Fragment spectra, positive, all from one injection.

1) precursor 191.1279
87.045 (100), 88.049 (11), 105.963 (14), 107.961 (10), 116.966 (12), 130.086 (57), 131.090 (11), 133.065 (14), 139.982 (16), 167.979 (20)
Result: Ion C9H19O4+, likely [M+H]+ of C9H18O4; structure open. Much of the strong signal is not assigned to this ion. Observed at 3.5 min.

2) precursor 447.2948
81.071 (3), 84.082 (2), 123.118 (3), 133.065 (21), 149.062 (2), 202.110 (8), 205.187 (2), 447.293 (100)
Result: Low-mass fragments fit 123.118 C9H15+, 84.082 C5H10N+, 81.071 C6H9+. No confident formula. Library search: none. Observed at 3.6 min.

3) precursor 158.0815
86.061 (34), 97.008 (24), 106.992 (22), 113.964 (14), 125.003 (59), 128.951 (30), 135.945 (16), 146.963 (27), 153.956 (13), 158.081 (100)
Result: The ion is C7H12NO3+. Another ion of the same compound would help confirm this. Much of the strong signal is not assigned to this ion. Observed at 3.6 min.

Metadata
Acquired on: Q-Exactive
Study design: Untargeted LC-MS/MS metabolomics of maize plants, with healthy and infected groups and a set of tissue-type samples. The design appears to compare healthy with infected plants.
Method: Q-Exactive LC-MS/MS
Run type: blank
Project: 3D-Maize I
